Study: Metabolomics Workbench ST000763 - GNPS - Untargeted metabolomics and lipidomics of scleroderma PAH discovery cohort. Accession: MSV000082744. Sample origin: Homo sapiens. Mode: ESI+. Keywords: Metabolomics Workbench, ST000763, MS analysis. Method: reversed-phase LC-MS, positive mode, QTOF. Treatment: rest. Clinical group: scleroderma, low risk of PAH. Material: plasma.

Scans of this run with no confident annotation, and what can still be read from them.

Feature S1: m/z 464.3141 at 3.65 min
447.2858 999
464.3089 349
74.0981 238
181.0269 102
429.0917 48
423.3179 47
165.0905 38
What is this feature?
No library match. Candidate ion formulas, none certain: C23H47NO6P+ (53% of fragment height); C25H42N3O5+ (53% of fragment height). Under C23H47NO6P+: fragments: 447.2858 C23H44O6P+, 181.0269 C5H10O5P+.

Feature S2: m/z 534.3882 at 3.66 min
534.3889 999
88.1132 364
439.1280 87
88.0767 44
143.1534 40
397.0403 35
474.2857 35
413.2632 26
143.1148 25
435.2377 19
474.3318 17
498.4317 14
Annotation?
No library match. No confident formula. Small ions: 143.1534 C8H19N2+, 88.1132 C5H14N+, 88.0767 C4H10NO+.

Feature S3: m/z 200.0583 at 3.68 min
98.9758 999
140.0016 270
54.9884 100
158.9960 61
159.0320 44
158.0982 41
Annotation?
Probably not a sample metabolite as such: calcium adduct ion, CaC7H14NO3+. Confidence 0.58.

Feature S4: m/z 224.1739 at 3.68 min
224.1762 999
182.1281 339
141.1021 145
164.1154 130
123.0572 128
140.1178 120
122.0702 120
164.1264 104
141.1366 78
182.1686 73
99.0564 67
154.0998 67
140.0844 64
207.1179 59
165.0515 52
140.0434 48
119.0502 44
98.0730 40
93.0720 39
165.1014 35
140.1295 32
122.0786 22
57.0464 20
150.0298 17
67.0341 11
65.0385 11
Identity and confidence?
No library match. No confident formula. Losses from the precursor: C3H6 to 182.1281, C3H9N to 165.1014. Small ions: 140.1178 C7H14N3+.

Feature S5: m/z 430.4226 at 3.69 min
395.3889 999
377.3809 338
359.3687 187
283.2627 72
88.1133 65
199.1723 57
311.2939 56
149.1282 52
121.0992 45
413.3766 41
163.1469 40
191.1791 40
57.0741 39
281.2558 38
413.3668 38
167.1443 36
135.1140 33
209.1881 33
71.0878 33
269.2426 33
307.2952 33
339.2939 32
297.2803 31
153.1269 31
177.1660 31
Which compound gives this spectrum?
Tentative composition C26H56NO3+. A better scan would help confirm this. Confidence 0.75.
Assigned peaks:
  359.3687: C26H47+
  395.3889: C26H51O2+

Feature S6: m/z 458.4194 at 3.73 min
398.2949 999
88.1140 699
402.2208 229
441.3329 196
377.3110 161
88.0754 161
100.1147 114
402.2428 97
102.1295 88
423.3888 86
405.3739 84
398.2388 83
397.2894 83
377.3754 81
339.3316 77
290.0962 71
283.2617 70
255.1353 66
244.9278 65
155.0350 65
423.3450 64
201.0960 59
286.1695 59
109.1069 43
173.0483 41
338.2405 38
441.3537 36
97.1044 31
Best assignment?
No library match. No confident formula. Small ions: 155.0350 C7H7O4+, 88.0754 C4H10NO+.

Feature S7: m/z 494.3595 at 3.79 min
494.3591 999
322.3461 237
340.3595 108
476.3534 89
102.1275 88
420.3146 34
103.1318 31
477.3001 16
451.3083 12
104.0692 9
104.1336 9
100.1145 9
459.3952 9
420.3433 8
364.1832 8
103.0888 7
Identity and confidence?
Likely the lipid LPE O-20:1 (C25H52NO6P, [M+H]+). Confidence 0.86.
Assigned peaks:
  102.1275: C6H16N+
  322.3461: C22H44N+
  340.3595: C22H46NO+
  476.3534: C25H51NO5P+
  494.3591: C25H53NO6P+ precursor

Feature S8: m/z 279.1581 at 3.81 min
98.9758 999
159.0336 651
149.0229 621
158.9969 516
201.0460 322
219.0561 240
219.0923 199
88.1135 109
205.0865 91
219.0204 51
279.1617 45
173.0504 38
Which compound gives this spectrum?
Probably not a sample metabolite as such: calcium adduct ion, CaC10H27N2O4+. Confidence 0.73.

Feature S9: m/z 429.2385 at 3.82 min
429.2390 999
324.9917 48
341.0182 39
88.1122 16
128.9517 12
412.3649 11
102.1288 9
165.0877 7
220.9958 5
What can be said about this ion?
Reads as siloxane background ion. A better scan would help confirm this. Confidence 0.93.

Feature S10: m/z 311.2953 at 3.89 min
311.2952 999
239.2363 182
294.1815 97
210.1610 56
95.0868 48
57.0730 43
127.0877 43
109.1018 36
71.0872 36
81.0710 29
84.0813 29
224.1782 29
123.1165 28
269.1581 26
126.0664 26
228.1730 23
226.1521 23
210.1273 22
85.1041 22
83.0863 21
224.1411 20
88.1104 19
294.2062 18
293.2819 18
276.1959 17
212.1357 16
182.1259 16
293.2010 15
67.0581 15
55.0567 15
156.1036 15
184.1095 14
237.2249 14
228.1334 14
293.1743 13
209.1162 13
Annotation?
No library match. No confident formula. Small ions: 123.1165 C9H15+, 109.1018 C8H13+, 84.0813 C5H10N+, 83.0863 C6H11+, 81.0710 C6H9+.

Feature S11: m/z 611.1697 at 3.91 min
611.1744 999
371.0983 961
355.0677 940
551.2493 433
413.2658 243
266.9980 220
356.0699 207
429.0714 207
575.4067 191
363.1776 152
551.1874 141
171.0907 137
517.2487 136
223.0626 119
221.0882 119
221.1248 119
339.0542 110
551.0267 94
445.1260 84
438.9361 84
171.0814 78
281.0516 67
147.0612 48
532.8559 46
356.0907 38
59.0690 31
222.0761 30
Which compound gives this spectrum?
Reads as siloxane background ion. A better scan would help confirm this. Confidence 0.93.

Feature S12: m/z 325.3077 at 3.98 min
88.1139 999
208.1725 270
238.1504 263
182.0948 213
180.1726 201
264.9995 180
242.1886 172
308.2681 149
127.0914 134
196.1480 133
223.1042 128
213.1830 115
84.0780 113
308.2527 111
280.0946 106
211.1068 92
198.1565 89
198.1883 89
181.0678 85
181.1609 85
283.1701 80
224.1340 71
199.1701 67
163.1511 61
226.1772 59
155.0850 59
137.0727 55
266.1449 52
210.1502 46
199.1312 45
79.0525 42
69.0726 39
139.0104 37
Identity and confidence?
Tentative composition C21H41O2+. A better scan would help confirm this.

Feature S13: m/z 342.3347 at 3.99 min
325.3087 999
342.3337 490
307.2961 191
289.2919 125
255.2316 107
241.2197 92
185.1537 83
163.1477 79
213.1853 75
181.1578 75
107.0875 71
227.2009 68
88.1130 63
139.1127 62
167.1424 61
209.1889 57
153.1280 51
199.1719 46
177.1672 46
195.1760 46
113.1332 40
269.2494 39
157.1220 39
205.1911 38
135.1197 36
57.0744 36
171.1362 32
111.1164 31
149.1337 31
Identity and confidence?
Tentative composition C21H44NO2+. Confidence 0.79.
Assigned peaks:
  113.1332: C8H17+
  139.1127: C9H15O+
  153.1280: C10H17O+
  163.1477: C12H19+
  167.1424: C11H19O+
  181.1578: C12H21O+
  185.1537: C11H21O2+
  213.1853: C13H25O2+
  227.2009: C14H27O2+
  255.2316: C16H31O2+
  325.3087: C21H41O2+
  342.3337: C21H44NO2+ precursor

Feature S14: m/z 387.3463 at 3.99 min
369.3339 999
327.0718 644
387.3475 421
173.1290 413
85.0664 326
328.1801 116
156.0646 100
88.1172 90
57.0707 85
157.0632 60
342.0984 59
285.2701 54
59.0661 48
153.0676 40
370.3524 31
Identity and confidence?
The ion is C23H47O4+. A better scan would help confirm this.

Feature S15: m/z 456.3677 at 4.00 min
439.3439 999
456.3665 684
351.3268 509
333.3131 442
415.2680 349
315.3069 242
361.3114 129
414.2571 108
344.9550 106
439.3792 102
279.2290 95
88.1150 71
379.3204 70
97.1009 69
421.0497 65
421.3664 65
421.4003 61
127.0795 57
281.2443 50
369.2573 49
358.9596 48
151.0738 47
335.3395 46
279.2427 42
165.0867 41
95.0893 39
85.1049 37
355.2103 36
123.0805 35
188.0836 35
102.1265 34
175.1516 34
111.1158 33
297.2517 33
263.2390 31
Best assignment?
C26H50NO5+; most likely C26H46O5 as [M+NH4]+. No structure assigned. A better scan would help confirm this. Confidence 0.71.
Assigned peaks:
  97.1009: C7H13+
  315.3069: C23H39+
  351.3268: C23H43O2+
  361.3114: C24H41O2+
  379.3204: C24H43O3+
  439.3439: C26H47O5+
  456.3665: C26H50NO5+ precursor
Ranked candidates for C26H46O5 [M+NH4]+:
  CCCCCCCCCCCCCCCCCC=C1CC(CO)(COC(C)=O)OC1=O 25%
  none of these 75%

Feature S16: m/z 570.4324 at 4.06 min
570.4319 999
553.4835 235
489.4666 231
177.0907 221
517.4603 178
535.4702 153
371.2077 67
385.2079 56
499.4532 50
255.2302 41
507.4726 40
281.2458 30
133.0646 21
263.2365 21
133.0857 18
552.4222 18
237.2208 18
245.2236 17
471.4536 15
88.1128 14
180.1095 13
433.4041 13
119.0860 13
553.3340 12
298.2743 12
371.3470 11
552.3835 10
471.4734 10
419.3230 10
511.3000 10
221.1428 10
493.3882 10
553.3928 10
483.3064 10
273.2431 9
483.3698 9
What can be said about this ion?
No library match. No confident formula. Small ions: 119.0860 C9H11+, 88.1128 C5H14N+.
